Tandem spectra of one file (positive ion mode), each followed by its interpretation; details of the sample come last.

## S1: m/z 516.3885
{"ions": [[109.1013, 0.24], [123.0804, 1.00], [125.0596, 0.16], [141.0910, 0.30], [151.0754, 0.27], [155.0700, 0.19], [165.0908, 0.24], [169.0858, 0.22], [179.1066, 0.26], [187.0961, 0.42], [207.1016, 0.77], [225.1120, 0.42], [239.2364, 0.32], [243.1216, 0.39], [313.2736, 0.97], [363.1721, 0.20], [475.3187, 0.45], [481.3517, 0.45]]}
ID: By mass alone: 155.0700 C8H11O3+, 141.0910 C8H13O2+, 125.0596 C7H9O2+, 123.0804 C8H11O+, 109.1013 C8H13+. tR 7.0 min.

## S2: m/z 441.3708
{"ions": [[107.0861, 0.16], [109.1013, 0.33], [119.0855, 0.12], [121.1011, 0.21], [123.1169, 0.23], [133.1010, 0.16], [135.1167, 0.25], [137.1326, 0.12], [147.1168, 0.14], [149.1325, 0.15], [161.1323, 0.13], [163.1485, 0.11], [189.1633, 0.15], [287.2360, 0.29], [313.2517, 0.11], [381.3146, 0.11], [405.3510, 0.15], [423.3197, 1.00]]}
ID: By mass alone: 149.1325 C11H17+, 147.1168 C11H15+, 135.1167 C10H15+, 133.1010 C10H13+, 123.1169 C9H15+, 121.1011 C9H13+, 109.1013 C8H13+, 107.0861 C8H11+. tR 7.1 min.

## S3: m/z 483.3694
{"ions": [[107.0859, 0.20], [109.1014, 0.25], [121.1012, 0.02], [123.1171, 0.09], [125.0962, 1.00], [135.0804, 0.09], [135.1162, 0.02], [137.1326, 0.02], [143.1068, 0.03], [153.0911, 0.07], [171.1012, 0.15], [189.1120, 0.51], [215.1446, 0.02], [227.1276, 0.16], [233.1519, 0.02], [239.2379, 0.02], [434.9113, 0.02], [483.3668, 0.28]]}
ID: By mass alone: 135.0804 C9H11O+, 125.0962 C8H13O+, 123.1171 C9H15+, 109.1014 C8H13+, 107.0859 C8H11+. tR 7.1 min.

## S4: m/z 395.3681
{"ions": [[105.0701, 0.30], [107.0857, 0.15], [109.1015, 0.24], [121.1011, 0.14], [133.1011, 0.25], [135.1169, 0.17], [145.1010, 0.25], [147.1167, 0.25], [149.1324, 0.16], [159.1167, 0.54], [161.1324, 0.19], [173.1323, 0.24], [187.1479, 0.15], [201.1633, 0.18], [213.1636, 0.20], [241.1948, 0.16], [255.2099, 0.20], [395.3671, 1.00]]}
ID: By mass alone: 173.1323 C13H17+, 161.1324 C12H17+, 159.1167 C12H15+, 147.1167 C11H15+, 145.1010 C11H13+, 133.1011 C10H13+, 109.1015 C8H13+, 105.0701 C8H9+. tR 7.1 min.

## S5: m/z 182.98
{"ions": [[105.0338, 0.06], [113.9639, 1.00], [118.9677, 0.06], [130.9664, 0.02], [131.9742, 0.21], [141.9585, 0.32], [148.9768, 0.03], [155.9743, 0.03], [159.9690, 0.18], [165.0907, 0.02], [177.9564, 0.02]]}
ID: Reads as inorganic or metal-containing ion. tR 7.2 min.

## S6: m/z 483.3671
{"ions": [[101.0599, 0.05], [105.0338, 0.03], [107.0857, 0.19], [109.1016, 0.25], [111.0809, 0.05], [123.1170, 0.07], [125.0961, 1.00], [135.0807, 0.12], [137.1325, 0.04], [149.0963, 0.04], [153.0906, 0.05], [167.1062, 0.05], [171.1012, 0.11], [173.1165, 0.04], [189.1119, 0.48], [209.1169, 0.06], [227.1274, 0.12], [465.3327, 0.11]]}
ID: By mass alone: 135.0807 C9H11O+, 125.0961 C8H13O+, 123.1170 C9H15+, 109.1016 C8H13+, 107.0857 C8H11+, 101.0599 C5H9O2+. tR 7.2 min.

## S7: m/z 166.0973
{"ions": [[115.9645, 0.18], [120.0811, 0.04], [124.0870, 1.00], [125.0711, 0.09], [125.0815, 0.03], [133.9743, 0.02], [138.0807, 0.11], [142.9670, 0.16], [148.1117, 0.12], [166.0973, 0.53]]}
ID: By mass alone: 125.0711 C6H9N2O+, 124.0870 C6H10N3+. tR 7.2 min.

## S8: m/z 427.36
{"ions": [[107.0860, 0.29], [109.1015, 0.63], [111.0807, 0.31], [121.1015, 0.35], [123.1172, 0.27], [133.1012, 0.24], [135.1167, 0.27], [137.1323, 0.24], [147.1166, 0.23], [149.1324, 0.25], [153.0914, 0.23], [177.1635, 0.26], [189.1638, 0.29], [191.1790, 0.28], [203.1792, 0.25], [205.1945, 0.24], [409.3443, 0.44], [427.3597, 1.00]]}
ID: By mass alone: 149.1324 C11H17+, 137.1323 C10H17+, 135.1167 C10H15+, 123.1172 C9H15+, 121.1015 C9H13+, 111.0807 C7H11O+, 109.1015 C8H13+, 107.0860 C8H11+. tR 7.2 min.

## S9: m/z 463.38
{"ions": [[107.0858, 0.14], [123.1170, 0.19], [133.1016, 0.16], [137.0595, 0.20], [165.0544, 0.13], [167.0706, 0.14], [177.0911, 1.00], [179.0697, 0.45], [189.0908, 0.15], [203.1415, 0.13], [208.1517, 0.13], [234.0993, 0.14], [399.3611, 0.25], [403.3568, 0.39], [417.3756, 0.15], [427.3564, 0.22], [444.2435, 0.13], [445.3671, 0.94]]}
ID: By mass alone: 167.0706 C9H11O3+, 133.1016 C10H13+, 123.1170 C9H15+, 107.0858 C8H11+. tR 7.2 min.

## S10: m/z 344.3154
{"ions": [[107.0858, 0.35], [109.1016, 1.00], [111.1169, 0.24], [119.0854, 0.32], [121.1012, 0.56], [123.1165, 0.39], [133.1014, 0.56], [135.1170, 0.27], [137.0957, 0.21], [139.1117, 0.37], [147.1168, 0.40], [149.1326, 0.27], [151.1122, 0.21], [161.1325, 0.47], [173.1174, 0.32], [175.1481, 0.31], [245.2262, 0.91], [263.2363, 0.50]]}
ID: By mass alone: 173.1174 C9H17O3+, 139.1117 C9H15O+, 133.1014 C10H13+, 123.1165 C9H15+, 121.1012 C9H13+, 119.0854 C9H11+, 109.1016 C8H13+, 107.0858 C8H11+. tR 7.2 min.

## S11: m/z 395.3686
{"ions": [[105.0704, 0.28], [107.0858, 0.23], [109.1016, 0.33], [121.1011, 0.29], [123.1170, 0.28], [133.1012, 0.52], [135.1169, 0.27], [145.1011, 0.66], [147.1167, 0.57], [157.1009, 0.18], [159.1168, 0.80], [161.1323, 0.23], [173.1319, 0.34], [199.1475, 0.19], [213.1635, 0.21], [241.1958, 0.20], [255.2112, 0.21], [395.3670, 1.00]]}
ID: By mass alone: 173.1319 C13H17+, 159.1168 C12H15+, 147.1167 C11H15+, 145.1011 C11H13+, 133.1012 C10H13+, 123.1170 C9H15+, 121.1011 C9H13+, 109.1016 C8H13+. tR 7.2 min.

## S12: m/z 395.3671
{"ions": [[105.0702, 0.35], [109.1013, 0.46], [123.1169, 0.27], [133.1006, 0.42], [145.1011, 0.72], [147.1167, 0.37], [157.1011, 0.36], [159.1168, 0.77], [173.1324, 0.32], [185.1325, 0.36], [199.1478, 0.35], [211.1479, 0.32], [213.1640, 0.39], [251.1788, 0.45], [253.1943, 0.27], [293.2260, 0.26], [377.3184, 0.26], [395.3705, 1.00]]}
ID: By mass alone: 173.1324 C13H17+, 159.1168 C12H15+, 157.1011 C12H13+, 147.1167 C11H15+, 145.1011 C11H13+, 133.1006 C10H13+, 109.1013 C8H13+, 105.0702 C8H9+. tR 7.3 min.

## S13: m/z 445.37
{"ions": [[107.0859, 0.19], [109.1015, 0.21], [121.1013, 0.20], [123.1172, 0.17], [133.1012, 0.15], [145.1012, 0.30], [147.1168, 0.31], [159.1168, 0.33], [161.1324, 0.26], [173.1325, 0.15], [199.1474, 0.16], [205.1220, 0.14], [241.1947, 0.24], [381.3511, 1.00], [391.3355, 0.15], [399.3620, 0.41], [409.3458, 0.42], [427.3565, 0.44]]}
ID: By mass alone: 161.1324 C12H17+, 159.1168 C12H15+, 147.1168 C11H15+, 145.1012 C11H13+, 123.1172 C9H15+, 121.1013 C9H13+, 109.1015 C8H13+, 107.0859 C8H11+. tR 7.3 min.

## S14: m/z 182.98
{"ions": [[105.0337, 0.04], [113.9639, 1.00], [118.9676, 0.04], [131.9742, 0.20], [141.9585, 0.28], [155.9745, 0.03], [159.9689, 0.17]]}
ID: Reads as inorganic or metal-containing ion. tR 7.3 min.

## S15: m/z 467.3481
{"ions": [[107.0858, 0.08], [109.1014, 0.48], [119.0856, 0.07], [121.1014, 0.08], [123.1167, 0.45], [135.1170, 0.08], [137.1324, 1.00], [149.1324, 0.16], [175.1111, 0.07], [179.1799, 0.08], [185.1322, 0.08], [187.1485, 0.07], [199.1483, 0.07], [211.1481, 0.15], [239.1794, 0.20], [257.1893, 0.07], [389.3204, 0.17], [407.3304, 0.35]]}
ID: By mass alone: 149.1324 C11H17+, 137.1324 C10H17+, 135.1170 C10H15+, 123.1167 C9H15+, 121.1014 C9H13+, 119.0856 C9H11+, 109.1014 C8H13+, 107.0858 C8H11+. tR 7.4 min.

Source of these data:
Organisms in the study include: Homo sapiens, Felis catus
Mass spectrometer: qExactive
Sample: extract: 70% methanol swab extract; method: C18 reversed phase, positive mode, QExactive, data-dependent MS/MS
Dataset: Fermentation Festival Samples GNPS
